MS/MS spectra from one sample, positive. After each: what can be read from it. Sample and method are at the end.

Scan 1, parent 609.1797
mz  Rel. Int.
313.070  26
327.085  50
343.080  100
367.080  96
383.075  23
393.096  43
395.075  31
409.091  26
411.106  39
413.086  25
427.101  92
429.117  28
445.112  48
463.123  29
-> [M+H]+ of C28H32O15; a weak lead is COc1cc2oc(-c3ccc(O)c(O)c3)cc(=O)c2c(O)c1C1OC(CO)C(O)C(O)C1OC1OC(C)C(O)C(O)C1O or something close to it. Class: Flavonoids. (p = 0.50). tR 301 s.
Peaks:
327.085: C18H15O6+
343.080: C18H15O7+
367.080: C20H15O7+
383.075: C20H15O8+
411.106: C22H19O8+
413.086: C21H17O9+
427.101: C22H19O9+
429.117: C22H21O9+
445.112: C22H21O10+
463.123: C22H23O11+

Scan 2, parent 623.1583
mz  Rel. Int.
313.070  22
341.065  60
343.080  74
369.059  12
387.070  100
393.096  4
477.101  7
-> Best ion formula, uncertain: C28H31O16+. (p = 0.51). tR 301 s.
Peaks:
341.065: C18H13O7+
343.080: C18H15O7+
369.059: C19H13O8+
387.070: C19H15O9+
393.096: C22H17O7+
477.101: C22H21O12+

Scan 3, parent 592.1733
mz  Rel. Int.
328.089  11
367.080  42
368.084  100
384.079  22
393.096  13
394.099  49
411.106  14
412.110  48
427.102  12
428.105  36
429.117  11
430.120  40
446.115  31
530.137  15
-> Ion formula C28H31O14+; adduct and structure open. What was isolated is the M+1 isotope of that ion. tR 302 s.

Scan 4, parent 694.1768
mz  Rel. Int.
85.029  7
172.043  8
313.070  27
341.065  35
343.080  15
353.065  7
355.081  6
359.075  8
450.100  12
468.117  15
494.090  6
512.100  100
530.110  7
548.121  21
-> Ion C31H36NO15S+, likely [M+H]+ of C31H35NO15S; structure open. (p = 0.77). tR 305 s.
Peaks:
85.029: C4H5O2+
172.043: C7H10NO2S+
450.100: C24H20NO6S+
468.117: C17H26NO12S+

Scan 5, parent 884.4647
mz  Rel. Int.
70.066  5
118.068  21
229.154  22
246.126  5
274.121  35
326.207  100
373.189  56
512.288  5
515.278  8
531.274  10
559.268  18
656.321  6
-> Best ion formula, uncertain: C44H70NO17+. This ion alone may not settle the call. tR 305 s.

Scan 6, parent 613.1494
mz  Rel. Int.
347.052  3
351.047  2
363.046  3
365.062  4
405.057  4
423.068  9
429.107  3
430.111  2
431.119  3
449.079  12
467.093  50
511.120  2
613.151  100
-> [M+Na]+ of C28H30O14; a weak lead is 3'-O-Methylmaysin, COc1cc(-c2cc(=O)c3c(O)c(C4OC(C)C(=O)C(O)C4OC4OC(C)C(O)C(O)C4O)c(O)cc3o2)ccc1O or something close to it. (p = 0.52). tR 308 s.
Peaks:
347.052: C18H12NaO6+
351.047: C17H12NaO7+
363.046: C18H12NaO7+
365.062: C18H14NaO7+
405.057: C20H14NaO8+
423.068: C20H16NaO9+
431.119: C18H23O12+
467.093: C22H20NaO10+
511.120: C24H24NaO11+
613.151: C28H30NaO14+ (precursor)

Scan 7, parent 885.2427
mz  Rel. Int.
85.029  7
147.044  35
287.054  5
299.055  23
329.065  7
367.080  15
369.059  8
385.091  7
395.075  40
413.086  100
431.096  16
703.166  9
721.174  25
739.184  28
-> Ion C42H45O21+, likely [M+H]+ of C42H44O21; structure open. Class: Flavonoids. (p = 0.84). tR 309 s.
Peaks:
85.029: C4H5O2+
147.044: C9H7O2+
287.054: C15H11O6+
299.055: C16H11O6+
329.065: C17H13O7+
367.080: C20H15O7+
369.059: C19H13O8+
385.091: C20H17O8+
395.075: C21H15O8+
413.086: C21H17O9+
431.096: C21H19O10+
703.166: C36H31O15+
721.174: C36H33O16+
739.184: C36H35O17+

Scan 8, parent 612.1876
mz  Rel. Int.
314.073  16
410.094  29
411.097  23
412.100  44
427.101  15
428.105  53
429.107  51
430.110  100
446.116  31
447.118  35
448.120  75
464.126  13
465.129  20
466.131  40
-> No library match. Tentative formulas, best first: C22H34N3O17+ (96% of fragment height). Precursor loses C6H10O4 to 466.131. tR 309 s.

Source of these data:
Source: Senna alexandrina
Instrument: Orbitrap Fusion
This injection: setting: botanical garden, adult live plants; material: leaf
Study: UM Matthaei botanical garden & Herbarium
